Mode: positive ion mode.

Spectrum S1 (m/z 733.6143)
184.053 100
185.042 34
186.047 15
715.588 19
Ion formula probably C41H84N2O6P+. The selected precursor is its M+2 isotope peak. Estimated probability 0.62. RT 20.6 min.

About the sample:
Species: Homo sapiens
Mass spectrometer: LTQ Orbitrap Velos
Treatment: viral protein ORF3a plasmid
Time: 48 h
Material: cells
Strain: HEK293T
Dataset: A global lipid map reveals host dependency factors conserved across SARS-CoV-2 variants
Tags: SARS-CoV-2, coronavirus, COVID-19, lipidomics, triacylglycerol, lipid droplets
